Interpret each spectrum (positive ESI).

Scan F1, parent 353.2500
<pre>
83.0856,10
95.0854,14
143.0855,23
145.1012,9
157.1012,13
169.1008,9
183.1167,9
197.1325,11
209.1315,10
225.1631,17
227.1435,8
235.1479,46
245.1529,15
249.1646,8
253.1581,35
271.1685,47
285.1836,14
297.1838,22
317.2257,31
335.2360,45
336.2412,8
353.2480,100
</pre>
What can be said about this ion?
Fragments with one fitting formula: 145.1012 C11H13+, 143.0855 C11H11+, 95.0854 C7H11+, 83.0856 C6H11+. Observed at 4.6 min.

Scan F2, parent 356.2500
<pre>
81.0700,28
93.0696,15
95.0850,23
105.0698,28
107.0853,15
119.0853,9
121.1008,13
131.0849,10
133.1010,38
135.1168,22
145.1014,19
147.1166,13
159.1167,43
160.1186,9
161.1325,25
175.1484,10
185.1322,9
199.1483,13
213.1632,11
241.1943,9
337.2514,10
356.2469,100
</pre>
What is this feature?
Tentative composition C20H35O5+. What was isolated is the M+1 isotope of that ion. Confidence 0.62. Observed at 4.6 min.

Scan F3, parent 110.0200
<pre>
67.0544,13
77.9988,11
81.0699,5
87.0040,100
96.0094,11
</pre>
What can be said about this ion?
Unassigned. Observed at 4.6 min.

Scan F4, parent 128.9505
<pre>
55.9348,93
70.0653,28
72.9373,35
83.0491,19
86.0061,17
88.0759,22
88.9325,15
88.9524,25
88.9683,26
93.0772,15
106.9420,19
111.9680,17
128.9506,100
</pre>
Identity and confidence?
Likely inorganic or metal-containing ion. Confidence 0.80. Observed at 4.7 min.

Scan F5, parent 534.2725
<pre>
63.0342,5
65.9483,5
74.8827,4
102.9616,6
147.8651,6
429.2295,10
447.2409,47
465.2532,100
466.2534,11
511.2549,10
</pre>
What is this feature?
Ranked ion formulas (unconfirmed): C25H44NO9S+ (score 0.09, explains 62%). Observed at 4.7 min.

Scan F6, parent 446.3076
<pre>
75.0265,100 <C3H7S+>
92.0527,19 <C3H10NS+>
107.0853,5 <C8H11+>
119.0854,5 <C9H11+>
121.1012,5 <C9H13+>
133.1010,6 <C10H13+>
147.1165,6 <C11H15+>
159.1168,4 <C12H15+>
161.1320,14 <C12H17+>
172.0787,4 <C8H14NOS+>
319.2407,6 <C24H31+>
337.2522,16 <C24H33O+>
428.3011,11
446.3072,21 <precursor>
</pre>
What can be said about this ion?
Tentative composition C27H44NO2S+. Confidence 0.72. Observed at 4.7 min.
Candidates, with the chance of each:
CSCCNC(=O)CCC(C)C1CCC2C3C(O)C(O)C4CC(O)CCC4(C)C3CCC12C as [M+H-2H2O]+, p=17%
CSCCNC(=O)CCC(C)C1CCC2C3C(O)CC4CC(=O)CCC4(C)C3CCC12C as [M+H-H2O]+ (in silico), p=6%
not listed, p=77%

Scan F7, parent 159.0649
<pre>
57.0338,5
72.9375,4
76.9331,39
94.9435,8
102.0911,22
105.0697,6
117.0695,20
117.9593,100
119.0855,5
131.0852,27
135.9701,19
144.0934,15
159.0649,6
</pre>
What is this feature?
Likely inorganic or metal-containing ion. This scan alone may not settle the call. Confidence 0.78. Observed at 4.7 min.

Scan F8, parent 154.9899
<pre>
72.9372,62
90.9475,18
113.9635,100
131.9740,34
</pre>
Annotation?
Likely inorganic or metal-containing ion. Confidence 0.80. Observed at 4.8 min.

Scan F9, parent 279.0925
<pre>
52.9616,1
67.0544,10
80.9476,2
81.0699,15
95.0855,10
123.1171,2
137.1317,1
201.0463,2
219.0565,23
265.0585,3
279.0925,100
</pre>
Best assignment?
Ion formula C18H16OP+; adduct and structure open. Observed at 4.8 min.

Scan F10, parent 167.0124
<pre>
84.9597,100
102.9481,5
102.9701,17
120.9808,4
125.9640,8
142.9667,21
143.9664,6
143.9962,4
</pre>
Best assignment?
Likely inorganic or metal-containing ion. Confidence 0.80. Observed at 4.9 min.

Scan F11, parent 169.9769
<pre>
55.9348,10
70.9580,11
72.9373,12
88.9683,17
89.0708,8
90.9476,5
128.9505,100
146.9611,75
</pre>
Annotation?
Likely inorganic or metal-containing ion. Confidence 0.80. Observed at 5.0 min.

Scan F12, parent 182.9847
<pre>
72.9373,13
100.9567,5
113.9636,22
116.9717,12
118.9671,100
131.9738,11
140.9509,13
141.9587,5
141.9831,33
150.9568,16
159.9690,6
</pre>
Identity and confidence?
Likely inorganic or metal-containing ion. Confidence 0.80. Observed at 5.0 min.

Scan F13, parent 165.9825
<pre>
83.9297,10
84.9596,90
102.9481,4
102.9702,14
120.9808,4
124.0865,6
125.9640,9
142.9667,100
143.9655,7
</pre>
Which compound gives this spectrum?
Likely inorganic or metal-containing ion. Confidence 0.80. Observed at 5.0 min.

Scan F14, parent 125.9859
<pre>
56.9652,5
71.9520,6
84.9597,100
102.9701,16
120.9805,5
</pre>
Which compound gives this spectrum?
Reads as calcium adduct ion (CaC3H4NO2+). Confidence 0.65. Observed at 5.1 min.

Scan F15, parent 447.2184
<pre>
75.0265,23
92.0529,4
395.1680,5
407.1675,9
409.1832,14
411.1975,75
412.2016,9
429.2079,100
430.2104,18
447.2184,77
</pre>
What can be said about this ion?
Ranked ion formulas (unconfirmed): C25H35O5S+ (score 0.26, explains 65%). Mass differences fit H2O to 429.2079, 2 H2O to 411.1975. Observed at 5.1 min.

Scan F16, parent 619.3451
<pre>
148.0729,24 <C7H11NNaO+>
202.0833,90 <C10H13NNaO2+>
203.0870,5
315.1667,100
316.1703,10
327.1670,20
</pre>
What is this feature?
[M+Na]+ of C33H48N4O6, probably Stercobilinogen, CCC1C(=O)NC(Cc2[nH]c(Cc3[nH]c(CC4NC(=O)C(C)C4CC)c(C)c3CCC(=O)O)c(CCC(=O)O)c2C)C1C. Confidence 0.77. Observed at 5.2 min.
Candidates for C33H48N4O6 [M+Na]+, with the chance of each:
Stercobilinogen, CCC1C(=O)NC(Cc2[nH]c(Cc3[nH]c(CC4NC(=O)C(C)C4CC)c(C)c3CCC(=O)O)c(CCC(=O)O)c2C)C1C, p=77%
not listed, p=23%

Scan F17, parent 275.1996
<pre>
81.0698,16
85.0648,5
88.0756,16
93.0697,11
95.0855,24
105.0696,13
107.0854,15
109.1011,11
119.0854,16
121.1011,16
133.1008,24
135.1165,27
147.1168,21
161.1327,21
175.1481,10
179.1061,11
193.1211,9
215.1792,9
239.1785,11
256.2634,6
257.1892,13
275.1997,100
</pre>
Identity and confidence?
Mass differences fit H2O to 257.1892, 2 H2O to 239.1785, C2H4O2 to 215.1792. Fragments with one fitting formula: 161.1327 C12H17+, 147.1168 C11H15+, 135.1165 C10H15+, 133.1008 C10H13+, 121.1011 C9H13+, 119.0854 C9H11+, 109.1011 C8H13+, 107.0854 C8H11+, 105.0696 C8H9+, 95.0855 C7H11+, 93.0697 C7H9+, 85.0648 C5H9O+, 81.0698 C6H9+. Observed at 5.2 min.

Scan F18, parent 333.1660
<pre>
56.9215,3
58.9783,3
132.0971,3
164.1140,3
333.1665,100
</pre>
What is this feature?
Tentative composition C17H26NaO5+. This scan alone may not settle the call. Observed at 5.2 min.

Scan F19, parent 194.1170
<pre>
58.0655,18 <C3H8N+>
70.9419,6
71.9520,31
111.9681,30
112.9663,9
112.9784,8
129.9786,14
130.9663,4
130.9881,8
133.1008,7 <C10H13+ (loss of CH3NO2)>
135.0437,66 <C8H7O2+ (loss of C3H9N)>
135.1163,10 <C10H15+ (loss of CHNO2)>
148.9765,6
194.1171,100 <precursor>
</pre>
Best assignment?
Ion C11H16NO2+, likely [M]+ of C11H16NO2; structure open. Confidence 0.72. Observed at 5.2 min.
Candidates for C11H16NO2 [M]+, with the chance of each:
(4-carboxyphenyl)methyl-trimethylazanium, C[N+](C)(C)Cc1ccc(C(=O)O)cc1, p=53%
not listed, p=47%

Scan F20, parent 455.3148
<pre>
95.0854,44 <C7H11+>
107.0852,31 <C8H11+>
109.1010,28 <C8H13+>
119.0855,35 <C9H11+>
121.1008,35 <C9H13+>
145.1009,28 <C11H13+>
147.1168,31 <C11H15+>
149.1325,27 <C11H17+>
159.1169,40 <C12H15+>
161.1324,48 <C12H17+>
173.1319,39 <C13H17+>
175.1480,26 <C13H19+>
177.1642,34 <C13H21+>
185.1324,55 <C14H17+>
187.1479,55 <C14H19+>
189.1637,33 <C14H21+>
231.1377,27 <C15H19O2+>
233.1524,41 <C15H21O2+>
413.2659,87
414.2672,100
437.3046,32 <C29H41O3+ (loss of H2O)>
455.3159,71 <precursor>
</pre>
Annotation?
Ion formula C29H43O4+; adduct and structure open. Confidence 1.00. Observed at 5.2 min.

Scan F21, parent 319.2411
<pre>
50.0594,4
72.9651,4
73.0056,4
91.0546,5 <C7H7+>
93.0698,6 <C7H9+>
105.0261,5
107.0854,6 <C8H11+>
147.9239,5
159.1167,11 <C12H15+>
195.1171,10 <C15H15+>
209.1319,7 <C16H17+>
211.1478,8 <C16H19+>
223.1478,20 <C17H19+ (loss of C7H12)>
225.1635,6 <C17H21+ (loss of C7H10)>
263.1790,8 <C20H23+ (loss of C4H8)>
319.2430,100 <precursor>
</pre>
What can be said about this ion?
Tentative composition C24H31+. Confidence 0.55. Observed at 5.3 min.

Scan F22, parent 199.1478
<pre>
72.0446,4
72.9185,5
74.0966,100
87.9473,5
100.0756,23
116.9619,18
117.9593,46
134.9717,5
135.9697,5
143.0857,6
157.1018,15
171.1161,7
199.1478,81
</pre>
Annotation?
Ion formula C15H19+; adduct and structure open. This scan alone may not settle the call. Some main peaks are unassigned, so the spectrum may be mixed. Observed at 5.3 min.

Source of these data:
Sample origin: Rattus
MS platform: Q Exactive
Preparation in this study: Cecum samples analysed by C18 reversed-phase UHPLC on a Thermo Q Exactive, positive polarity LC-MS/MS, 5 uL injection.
Material: cecum
Method: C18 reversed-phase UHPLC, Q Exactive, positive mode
Data set: SEED - Rat Cecum
MassIVE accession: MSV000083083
